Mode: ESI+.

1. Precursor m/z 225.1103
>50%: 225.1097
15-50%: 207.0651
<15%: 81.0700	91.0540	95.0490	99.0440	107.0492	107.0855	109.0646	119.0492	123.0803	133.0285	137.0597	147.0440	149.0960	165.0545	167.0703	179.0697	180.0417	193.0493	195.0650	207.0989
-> Ion formula probably C10H18NaO4+. This scan alone may not settle the call. Observed at 1.1 min.

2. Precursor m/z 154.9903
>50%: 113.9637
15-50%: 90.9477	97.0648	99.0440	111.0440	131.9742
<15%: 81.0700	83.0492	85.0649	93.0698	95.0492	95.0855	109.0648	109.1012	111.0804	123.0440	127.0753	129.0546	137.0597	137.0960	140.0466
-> Reads as iron adduct ion (FeC4H7N2O+). Confidence 0.89. Observed at 1.2 min.

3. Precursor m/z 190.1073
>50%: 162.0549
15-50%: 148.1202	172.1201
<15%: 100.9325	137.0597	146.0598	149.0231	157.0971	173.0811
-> Ion formula probably C8H16NO4+. This scan alone may not settle the call. Observed at 1.2 min.

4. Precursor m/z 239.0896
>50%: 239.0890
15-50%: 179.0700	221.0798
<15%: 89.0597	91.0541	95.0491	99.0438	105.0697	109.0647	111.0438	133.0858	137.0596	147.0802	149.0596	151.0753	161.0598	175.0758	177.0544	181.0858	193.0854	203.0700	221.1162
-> Likely formula C10H16O5 ([M+Na]+, ion C10H16NaO5+). Confidence 0.90. Observed at 1.2 min.
Peaks:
89.0597 C4H9O2+
91.0541 C7H7+
95.0491 C6H7O+
99.0438 C5H7O2+
105.0697 C8H9+
109.0647 C7H9O+
111.0438 C6H7O2+
133.0858 C6H13O3+
137.0596 C8H9O2+
147.0802 C10H11O+ (loss of H5NaO4)
149.0596 C9H9O2+ (loss of CH7NaO3)
151.0753 C9H11O2+ (loss of CH5NaO3)
161.0598 C10H9O2+ (loss of H7NaO3)
179.0700 C10H11O3+ (loss of H5NaO2)
181.0858 C10H13O3+ (loss of H3NaO2)
239.0890 precursor

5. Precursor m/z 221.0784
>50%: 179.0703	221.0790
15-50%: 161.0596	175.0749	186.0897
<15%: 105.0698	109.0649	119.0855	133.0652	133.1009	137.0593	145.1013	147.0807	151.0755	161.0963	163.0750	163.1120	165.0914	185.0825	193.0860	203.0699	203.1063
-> Likely formula C10H14O4 ([M+Na]+, ion C10H14NaO4+). Confidence 0.80. Observed at 1.2 min.
Peaks:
105.0698 C8H9+
109.0649 C7H9O+
119.0855 C9H11+
133.0652 C9H9O+ (loss of CH5NaO3)
137.0593 C8H9O2+ (loss of C2H5NaO2)
147.0807 C10H11O+ (loss of H3NaO3)
151.0755 C9H11O2+ (loss of CH3NaO2)
161.0596 C10H9O2+ (loss of H5NaO2)
163.0750 C10H11O2+ (loss of H3NaO2)
179.0703 C10H11O3+ (loss of H3NaO)
221.0790 precursor

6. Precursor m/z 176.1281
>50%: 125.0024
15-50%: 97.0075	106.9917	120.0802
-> Ion formula probably C8H18NO3+. Observed at 1.3 min.

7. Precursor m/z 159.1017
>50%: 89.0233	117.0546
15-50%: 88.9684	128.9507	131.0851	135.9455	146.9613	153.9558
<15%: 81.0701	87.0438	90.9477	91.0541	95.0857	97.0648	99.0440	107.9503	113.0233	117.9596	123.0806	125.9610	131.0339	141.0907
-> Likely formula C8H14O3 ([M+H]+, ion C8H15O3+). Observed at 1.3 min.

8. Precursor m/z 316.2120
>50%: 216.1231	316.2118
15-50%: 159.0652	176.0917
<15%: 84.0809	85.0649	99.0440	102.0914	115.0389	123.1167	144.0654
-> Tentatively COC(=O)CCC(=O)OCCN1C(C)(C)CC(O)CC1(C)C (C16H29NO5, [M+H]+). Confidence 0.66. Observed at 1.4 min.
Peaks:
84.0809 C5H10N+
85.0649 C5H9O+
99.0440 C5H7O2+
102.0914 C5H12NO+
115.0389 C5H7O3+
159.0652 C7H11O4+
176.0917 C7H14NO4+
216.1231 C10H18NO4+
316.2118 precursor
Structure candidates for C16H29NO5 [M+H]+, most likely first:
COC(=O)CCC(=O)OCCN1C(C)(C)CC(O)CC1(C)C (0.66)
C=C(CC(=O)OC)OOCCN1C(C)(C)CC(O)CC1(C)C (0.06)
COC(=O)CCC(=O)OCCN1C(C)(C)CCC(O)C1(C)C (0.03)
other (0.25)

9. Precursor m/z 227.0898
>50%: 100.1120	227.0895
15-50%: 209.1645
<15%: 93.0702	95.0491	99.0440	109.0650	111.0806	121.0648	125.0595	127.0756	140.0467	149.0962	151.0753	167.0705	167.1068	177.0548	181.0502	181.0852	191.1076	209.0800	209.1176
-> Neutral losses: H2O to 209.0800. By mass alone: 167.0705 C9H11O3+, 149.0962 C10H13O+, 127.0756 C7H11O2+, 125.0595 C7H9O2+, 121.0648 C8H9O+, 111.0806 C7H11O+, 109.0650 C7H9O+, 99.0440 C5H7O2+, 95.0491 C6H7O+, 93.0702 C7H9+. Observed at 1.4 min.

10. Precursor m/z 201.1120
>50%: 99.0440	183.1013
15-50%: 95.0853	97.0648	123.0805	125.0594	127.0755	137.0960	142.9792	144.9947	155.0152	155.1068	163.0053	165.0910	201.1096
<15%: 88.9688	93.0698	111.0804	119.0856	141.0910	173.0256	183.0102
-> Likely formula C10H16O4 ([M+H]+, ion C10H17O4+). Confidence 0.72. Observed at 1.5 min.
Peaks:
93.0698 C7H9+
95.0853 C7H11+
97.0648 C6H9O+
99.0440 C5H7O2+
111.0804 C7H11O+ (loss of C3H6O3)
119.0856 C9H11+ (loss of CH6O4)
123.0805 C8H11O+ (loss of C2H6O3)
125.0594 C7H9O2+ (loss of C3H8O2)
127.0755 C7H11O2+ (loss of C3H6O2)
137.0960 C9H13O+ (loss of CH2O2 + H2O)
141.0910 C8H13O2+ (loss of C2H4O2)
155.1068 C9H15O2+ (loss of CH2O2)
165.0910 C10H13O2+ (loss of 2 H2O)
183.1013 C10H15O3+ (loss of H2O)
Structure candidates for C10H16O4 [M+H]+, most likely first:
6,9-dioxo-decanoic acid, CC(=O)CCC(=O)CCCCC(=O)O (0.33)
other (0.67)

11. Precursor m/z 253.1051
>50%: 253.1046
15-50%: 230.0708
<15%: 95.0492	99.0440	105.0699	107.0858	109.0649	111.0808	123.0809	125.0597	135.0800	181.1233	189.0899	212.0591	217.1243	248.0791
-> Ion formula probably C11H18NaO5+. Another ion of the same compound would help confirm this. Confidence 0.50. Observed at 1.5 min.
Peaks:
95.0492 C6H7O+
99.0440 C5H7O2+
105.0699 C8H9+
107.0858 C8H11+
109.0649 C7H9O+
111.0808 C7H11O+
123.0809 C8H11O+
125.0597 C7H9O2+
135.0800 C9H11O+
253.1046 precursor

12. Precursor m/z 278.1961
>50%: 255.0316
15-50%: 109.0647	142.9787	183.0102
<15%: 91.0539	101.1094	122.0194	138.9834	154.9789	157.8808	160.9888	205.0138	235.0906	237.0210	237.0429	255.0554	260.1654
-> Ion formula probably C13H28NO5+. Another ion of the same compound would help confirm this. Some main peaks are unassigned, so the spectrum may be mixed. Observed at 1.5 min.

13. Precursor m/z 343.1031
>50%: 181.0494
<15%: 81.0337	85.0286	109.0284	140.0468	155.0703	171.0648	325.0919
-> [M+H-H2O]+ of C15H20O10; a weak lead is COc1cc(C(=O)OCC2OC(O)C(O)C(O)C2O)cc(OC)c1O or something close to it. Confidence 0.59. Observed at 1.5 min.
Peaks:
81.0337 C5H5O+
85.0286 C4H5O2+
109.0284 C6H5O2+
155.0703 C8H11O3+
181.0494 C9H9O4+
325.0919 C15H17O8+ (loss of H2O)
Structure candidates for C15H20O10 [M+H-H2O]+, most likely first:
COc1cc(C(=O)OCC2OC(O)C(O)C(O)C2O)cc(OC)c1O (0.59)
Benzoic acid + 1O, 2MeO, O-Hex, COc1cc(C(=O)OC2OC(CO)C(O)C(O)C2O)cc(OC)c1O (0.05)
other (0.36)

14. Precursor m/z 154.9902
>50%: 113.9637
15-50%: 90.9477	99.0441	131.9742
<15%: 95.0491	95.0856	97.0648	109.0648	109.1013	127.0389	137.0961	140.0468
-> Reads as iron adduct ion (FeC4H7N2O+). Confidence 0.92. Observed at 1.6 min.

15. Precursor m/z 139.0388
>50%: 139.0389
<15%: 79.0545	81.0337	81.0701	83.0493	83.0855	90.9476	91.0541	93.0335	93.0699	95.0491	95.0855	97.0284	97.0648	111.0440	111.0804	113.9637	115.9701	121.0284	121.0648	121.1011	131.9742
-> Ion formula C7H7O3+; adduct and structure open. Observed at 1.6 min.

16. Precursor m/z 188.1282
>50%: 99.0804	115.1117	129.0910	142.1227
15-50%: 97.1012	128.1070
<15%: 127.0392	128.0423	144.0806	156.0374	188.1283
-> Tentatively 2-amino-4-oxononanoic acid, CCCCCC(=O)CC(N)C(=O)O (C9H17NO3, [M+H]+). Class: Carboxylic acids and derivatives. Confidence 0.52. Observed at 1.6 min.
Peaks:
97.1012 C7H13+ (loss of C2H5NO3)
99.0804 C6H11O+ (loss of C3H7NO2)
115.1117 C7H15O+ (loss of C2H3NO2)
128.1070 C7H14NO+ (loss of C2H4O2)
129.0910 C7H13O2+ (loss of C2H5NO)
142.1227 C8H16NO+ (loss of CH2O2)
188.1283 precursor
Structure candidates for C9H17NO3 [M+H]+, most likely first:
2-amino-4-oxononanoic acid, CCCCCC(=O)CC(N)C(=O)O (0.52)
other (0.48)

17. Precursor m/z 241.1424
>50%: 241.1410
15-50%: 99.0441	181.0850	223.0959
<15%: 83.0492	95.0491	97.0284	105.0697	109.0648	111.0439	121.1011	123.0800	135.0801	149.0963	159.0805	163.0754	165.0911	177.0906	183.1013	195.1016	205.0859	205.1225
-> Neutral losses: C2H6O to 195.1016. By mass alone: 149.0963 C10H13O+, 135.0801 C9H11O+, 121.1011 C9H13+, 111.0439 C6H7O2+, 109.0648 C7H9O+, 105.0697 C8H9+, 99.0441 C5H7O2+, 97.0284 C5H5O2+, 95.0491 C6H7O+, 83.0492 C5H7O+. Observed at 1.6 min.

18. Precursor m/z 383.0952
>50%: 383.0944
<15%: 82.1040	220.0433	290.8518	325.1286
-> Ion formula probably C15H20NaO10+. This scan alone may not settle the call. Observed at 1.7 min.

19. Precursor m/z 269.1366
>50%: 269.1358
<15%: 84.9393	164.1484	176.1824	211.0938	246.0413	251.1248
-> Ion formula probably C12H22NaO5+. This scan alone may not settle the call. Confidence 0.84. Observed at 1.7 min.
Peaks:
211.0938 C9H16NaO4+ (loss of C3H6O)
251.1248 C12H20NaO4+ (loss of H2O)
269.1358 precursor

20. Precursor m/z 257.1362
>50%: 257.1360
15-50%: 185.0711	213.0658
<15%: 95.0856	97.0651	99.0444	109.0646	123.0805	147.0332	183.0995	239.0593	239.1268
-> Ion formula probably C11H22NaO5+. This scan alone may not settle the call. Observed at 1.7 min.

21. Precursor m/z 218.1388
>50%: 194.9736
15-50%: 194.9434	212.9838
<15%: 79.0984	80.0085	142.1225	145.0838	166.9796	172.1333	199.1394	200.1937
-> Ion formula probably C10H20NO4+. This scan alone may not settle the call. Some main peaks are unassigned, so the spectrum may be mixed. Observed at 1.7 min.

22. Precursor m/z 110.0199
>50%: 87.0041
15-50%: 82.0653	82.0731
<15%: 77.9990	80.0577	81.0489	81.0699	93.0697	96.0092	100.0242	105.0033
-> Reads as magnesium adduct ion (MgC2H4N3O+). This scan alone may not settle the call. Confidence 0.90. Observed at 1.7 min.

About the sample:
Organism listed for the study: Homo sapiens
Instrument: Q Exactive
Study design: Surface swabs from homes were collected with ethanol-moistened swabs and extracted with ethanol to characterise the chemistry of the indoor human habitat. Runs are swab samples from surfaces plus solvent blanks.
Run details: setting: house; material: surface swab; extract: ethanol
Dataset: Homechem LCMS data
